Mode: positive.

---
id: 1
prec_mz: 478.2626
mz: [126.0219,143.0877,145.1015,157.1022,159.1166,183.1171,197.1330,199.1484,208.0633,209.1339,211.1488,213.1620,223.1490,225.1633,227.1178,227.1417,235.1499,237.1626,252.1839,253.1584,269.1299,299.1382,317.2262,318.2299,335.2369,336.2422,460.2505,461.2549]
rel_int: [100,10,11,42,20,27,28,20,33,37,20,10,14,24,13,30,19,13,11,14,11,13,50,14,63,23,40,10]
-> Assigned ions: 335.2369 C24H31O+, 317.2262 C24H29+, 157.1022 C12H13+, 126.0219 C2H8NO3S+. Likely CC(CCC(=O)NCCS(=O)(=O)O)C1CCC2C3C(O)CC4CC(=O)CCC4(C)C3CC(O)C12C or a close isomer (C26H43NO7S, [M+H-2H2O]+). Likely class: Steroids and steroid derivatives. Estimated probability 0.72. tR 4.1 min.

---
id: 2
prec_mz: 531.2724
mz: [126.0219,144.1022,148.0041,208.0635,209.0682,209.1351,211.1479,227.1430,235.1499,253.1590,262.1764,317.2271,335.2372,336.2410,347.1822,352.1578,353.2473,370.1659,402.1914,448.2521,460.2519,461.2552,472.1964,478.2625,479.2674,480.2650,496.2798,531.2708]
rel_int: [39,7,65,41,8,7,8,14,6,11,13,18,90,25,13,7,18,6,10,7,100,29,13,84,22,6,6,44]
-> Ion C23H44N2NaO8S+, likely [M+Na]+ of C23H44N2O8S; structure open. This scan alone may not settle the call. Estimated probability 0.77. tR 4.3 min.
Candidates for C23H44N2O8S [M+Na]+, with the chance of each: C[N+](C)(C)CC(CC(=O)[O-])OC(=O)CCCCCCCCCCCCC(=O)NCCS(=O)(=O)O (in silico), p=0.14; none of these, p=0.86

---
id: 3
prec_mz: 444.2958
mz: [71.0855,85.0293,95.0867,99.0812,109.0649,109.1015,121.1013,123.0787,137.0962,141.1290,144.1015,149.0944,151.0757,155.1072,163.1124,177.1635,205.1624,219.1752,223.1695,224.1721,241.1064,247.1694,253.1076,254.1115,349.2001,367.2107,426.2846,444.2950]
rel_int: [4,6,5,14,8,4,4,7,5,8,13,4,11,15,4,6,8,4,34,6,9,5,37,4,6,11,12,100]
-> Peaks explained: 223.1695 C14H23O2+, 155.1072 C9H15O2+. Tentative composition C23H42NO7+. Estimated probability 0.59. tR 4.4 min.

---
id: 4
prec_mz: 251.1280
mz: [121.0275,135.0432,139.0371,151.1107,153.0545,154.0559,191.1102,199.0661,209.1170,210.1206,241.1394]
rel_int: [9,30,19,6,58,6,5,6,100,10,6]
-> Tentative composition C14H19O4+. May be an in-source fragment. Estimated probability 0.79. tR 4.9 min.

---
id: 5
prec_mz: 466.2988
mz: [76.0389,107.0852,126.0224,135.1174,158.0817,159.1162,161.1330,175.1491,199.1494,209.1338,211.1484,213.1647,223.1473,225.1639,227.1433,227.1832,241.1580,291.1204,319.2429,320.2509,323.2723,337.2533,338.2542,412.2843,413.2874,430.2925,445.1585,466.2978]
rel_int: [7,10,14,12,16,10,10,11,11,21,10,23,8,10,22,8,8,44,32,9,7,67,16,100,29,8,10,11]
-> Taurolithocholic acid, CC(CCC(=O)NCCS(=O)(=O)O)C1CCC2C3CCC4CC(O)CCC4(C)C3CCC12C or a close isomer (C26H45NO5S, [M+H-H2O]+). Likely class: Steroids and steroid derivatives. This scan alone may not settle the call. Estimated probability 0.93. tR 4.9 min.
Candidates for C26H45NO5S [M+H-H2O]+, with the chance of each: Taurolithocholic acid, CC(CCC(=O)NCCS(=O)(=O)O)C1CCC2C3CCC4CC(O)CCC4(C)C3CCC12C, p=0.38; none of these, p=0.62

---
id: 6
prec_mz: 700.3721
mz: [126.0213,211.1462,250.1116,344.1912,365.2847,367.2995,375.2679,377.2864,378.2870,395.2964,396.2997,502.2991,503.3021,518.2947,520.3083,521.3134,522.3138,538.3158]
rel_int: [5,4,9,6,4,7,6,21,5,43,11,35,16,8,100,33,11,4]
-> Formula candidates: C42H49F3N3O3+, score 0.83. If right, neutral C42H48F3N3O3, [M+H]+. Assuming C42H49F3N3O3+: fragments: 367.2995 C26H39O+, 211.1462 C8H20FN2O3+. tR 5.0 min.

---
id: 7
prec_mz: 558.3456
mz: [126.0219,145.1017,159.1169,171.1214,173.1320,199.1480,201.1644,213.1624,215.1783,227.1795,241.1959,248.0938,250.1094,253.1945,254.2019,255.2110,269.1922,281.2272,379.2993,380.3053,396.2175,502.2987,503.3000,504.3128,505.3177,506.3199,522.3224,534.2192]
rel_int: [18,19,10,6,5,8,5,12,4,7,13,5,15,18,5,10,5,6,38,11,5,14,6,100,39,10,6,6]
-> Fragment formulas: 379.2993 C27H39O+, 145.1017 C11H13+, 126.0219 C2H8NO3S+. Tentatively CC(CCCC(C)C1CCC2C3C(O)CC4CC(O)CCC4(C)C3CC(O)C12C)C(=O)NCCS(=O)(=O)O or a related isomer (C29H51NO7S, [M+H]+). Likely class: Steroids and steroid derivatives. Estimated probability 0.51. tR 5.3 min.
Candidates for C29H51NO7S [M+H]+, with the chance of each: CC(CCCC(C)C1CCC2C3C(O)CC4CC(O)CCC4(C)C3CC(O)C12C)C(=O)NCCS(=O)(=O)O, p=0.27; CC(CCCC(C)C1C(O)CC2C3C(O)CC4CC(O)CCC4(C)C3CCC21C)C(=O)NCCS(=O)(=O)O (in silico), p=0.06; CC(CCCC(C)C1CCC2C3C(O)CC4CC(O)CC(O)C4(C)C3CCC12C)C(=O)NCCS(=O)(=O)O, p=0.05; none of these, p=0.62

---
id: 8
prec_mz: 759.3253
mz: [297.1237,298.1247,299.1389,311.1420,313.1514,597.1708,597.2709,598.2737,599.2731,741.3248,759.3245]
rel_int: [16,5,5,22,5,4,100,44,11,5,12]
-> Fragments: 313.1514 C13H21N4O5+, 299.1389 C17H19N2O3+, 297.1237 C17H17N2O3+. Ion C40H47N4O11+, likely [M+H]+ of C40H46N4O11; structure open. Likely class: Tetrapyrroles and derivatives. Estimated probability 0.86. tR 5.3 min.

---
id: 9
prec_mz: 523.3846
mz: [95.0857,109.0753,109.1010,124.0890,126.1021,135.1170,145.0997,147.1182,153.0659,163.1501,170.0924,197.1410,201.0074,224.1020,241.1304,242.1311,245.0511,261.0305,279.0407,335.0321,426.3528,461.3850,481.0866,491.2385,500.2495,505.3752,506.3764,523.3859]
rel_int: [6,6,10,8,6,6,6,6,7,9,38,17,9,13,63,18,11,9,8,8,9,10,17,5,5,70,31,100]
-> Ion C28H51N4O5+, likely [M+H]+ of C28H50N4O5; structure open. This scan alone may not settle the call. Estimated probability 0.73. tR 5.4 min.
Candidates for C28H50N4O5 [M+H]+, with the chance of each: CCCCCCC(O)CCCCCCCCCCC(=O)NCCC(=O)NC(Cc1cncn1C)C(=O)O (in silico), p=0.16; none of these, p=0.84

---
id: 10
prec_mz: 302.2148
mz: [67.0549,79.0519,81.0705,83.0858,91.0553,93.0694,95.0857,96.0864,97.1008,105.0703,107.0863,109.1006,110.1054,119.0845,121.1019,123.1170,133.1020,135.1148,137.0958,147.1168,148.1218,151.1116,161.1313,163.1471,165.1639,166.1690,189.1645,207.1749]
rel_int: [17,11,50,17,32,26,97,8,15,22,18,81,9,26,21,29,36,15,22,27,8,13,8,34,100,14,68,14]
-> Tentative composition C16H32NO2S+. This scan alone may not settle the call. Estimated probability 0.79. tR 5.5 min.

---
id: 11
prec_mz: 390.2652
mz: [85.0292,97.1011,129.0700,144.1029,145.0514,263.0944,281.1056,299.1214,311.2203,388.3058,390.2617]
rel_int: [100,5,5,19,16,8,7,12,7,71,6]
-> By mass alone: 145.0514 C7H5N4+, 129.0700 C10H9+. tR 5.6 min.

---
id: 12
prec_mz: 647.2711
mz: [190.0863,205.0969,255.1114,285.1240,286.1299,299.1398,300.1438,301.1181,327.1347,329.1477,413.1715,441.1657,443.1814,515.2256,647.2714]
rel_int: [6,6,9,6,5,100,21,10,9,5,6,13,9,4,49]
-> No annotation. tR 5.7 min.

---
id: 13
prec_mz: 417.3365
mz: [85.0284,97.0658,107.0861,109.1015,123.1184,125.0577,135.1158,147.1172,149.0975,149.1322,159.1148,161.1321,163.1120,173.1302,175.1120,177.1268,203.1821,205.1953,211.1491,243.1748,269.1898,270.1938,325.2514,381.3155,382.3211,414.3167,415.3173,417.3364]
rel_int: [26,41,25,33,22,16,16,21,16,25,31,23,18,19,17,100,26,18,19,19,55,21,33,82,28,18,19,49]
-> Ion formula C27H45O3+; adduct and structure open. Likely class: Steroids and steroid derivatives. This scan alone may not settle the call. Estimated probability 0.97. tR 5.8 min.
Candidates for C27H44O3 [M+H]+, with the chance of each: 7alpha,26-dihydroxycholest-4-en-3-one, CC(CO)CCCC(C)C1CCC2C3C(O)CC4=CC(=O)CCC4(C)C3CCC12C, p=0.09; Calcitriol, C=C1C(=CC=C2CCCC3(C)C2CCC3C(C)CCCC(C)(C)O)CC(O)CC1O, p=0.05; Secalciferol, C=C1CCC(O)CC1=CC=C1CCCC2(C)C1CCC2C(C)CCC(O)C(C)(C)O, p=0.05; C=C1CCC(O)CC1=CC=C1CCCC2(C)C1CCC2C(C)CCCC(C)(O)CO, p=0.04; C=C1CCC(O)(O)CC1=CC=C1CCCC2(C)C1CCC2C(C)CCCC(C)CO, p=0.03; none of these, p=0.74

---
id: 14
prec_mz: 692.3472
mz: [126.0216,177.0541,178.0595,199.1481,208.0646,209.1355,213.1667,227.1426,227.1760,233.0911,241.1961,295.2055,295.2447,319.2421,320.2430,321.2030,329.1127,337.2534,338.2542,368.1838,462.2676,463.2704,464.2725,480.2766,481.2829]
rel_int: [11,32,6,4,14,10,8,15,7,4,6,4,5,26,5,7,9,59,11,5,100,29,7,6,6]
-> Fragment formulas: 462.2676 C26H40NO4S+, 337.2534 C24H33O+, 319.2421 C24H31+, 177.0541 C10H9O3+. Ion C36H54NO10S+, likely [M+H]+ of C36H53NO10S; structure open. Likely class: Steroids and steroid derivatives. Estimated probability 0.90. tR 5.8 min.
Candidates for C36H53NO10S [M+H]+, with the chance of each: COc1cc(C=CC(=O)OC2CCC3(C)C(C2)CC(O)C2C3CC(O)C3(C)C(C(C)CCC(=O)NCCS(=O)(=O)O)CCC23)ccc1O (in silico), p=0.17; none of these, p=0.83

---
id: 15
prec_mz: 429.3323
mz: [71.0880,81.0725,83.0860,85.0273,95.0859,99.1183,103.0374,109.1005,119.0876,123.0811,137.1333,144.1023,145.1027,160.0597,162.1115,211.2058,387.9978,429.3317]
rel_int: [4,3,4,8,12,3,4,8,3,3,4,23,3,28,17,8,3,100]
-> By mass alone: 144.1023 C7H14NO2+, 137.1333 C10H17+, 95.0859 C7H11+. tR 5.9 min.

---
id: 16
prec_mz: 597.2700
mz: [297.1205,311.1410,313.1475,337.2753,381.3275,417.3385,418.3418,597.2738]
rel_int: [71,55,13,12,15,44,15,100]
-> Tentative composition C34H37N4O6+. This scan alone may not settle the call. tR 6.0 min.

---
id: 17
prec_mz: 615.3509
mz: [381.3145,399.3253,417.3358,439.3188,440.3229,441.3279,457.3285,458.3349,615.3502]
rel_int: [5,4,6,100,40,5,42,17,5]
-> Main product ions: 457.3285 C27H46NaO4+, 439.3188 C27H44NaO3+. Ion C33H52NaO9+, likely [M+Na]+ of C33H52O9; structure open. Likely class: Steroids and steroid derivatives. Estimated probability 0.83. tR 6.1 min.
Candidates for C33H52O9 [M+Na]+, with the chance of each: C=C1CCC(O)CC1=CC=C1CCCC2(C)C1CCC2C(C)CCC(OC1OC(C(=O)O)C(O)C(O)C1O)C(C)(C)O, p=0.18; none of these, p=0.82

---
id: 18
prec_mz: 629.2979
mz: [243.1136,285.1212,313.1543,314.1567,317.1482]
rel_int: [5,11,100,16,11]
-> Assigned ions: 313.1543 C18H21N2O3+, 243.1136 C14H15N2O2+. Tentative composition C35H41N4O7+. Likely class: Tetrapyrroles and derivatives. Estimated probability 0.69. tR 6.3 min.

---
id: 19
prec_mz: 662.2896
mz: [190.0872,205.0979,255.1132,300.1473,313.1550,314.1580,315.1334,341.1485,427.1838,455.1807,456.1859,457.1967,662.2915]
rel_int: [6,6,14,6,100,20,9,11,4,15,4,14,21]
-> Formula candidates: C36H44N3O7S+, score 0.12. tR 6.4 min.

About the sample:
Organism or sample type: Acinonyx jubatus
Mass spectrometer: maXis
Preparation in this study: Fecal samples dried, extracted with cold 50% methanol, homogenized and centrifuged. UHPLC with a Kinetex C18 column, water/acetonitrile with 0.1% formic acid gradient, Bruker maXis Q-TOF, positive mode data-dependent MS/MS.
Extract: 50% methanol
Treatment: beef-only diet
Material: feces
Method: C18 UHPLC, maXis Q-TOF, positive mode
Data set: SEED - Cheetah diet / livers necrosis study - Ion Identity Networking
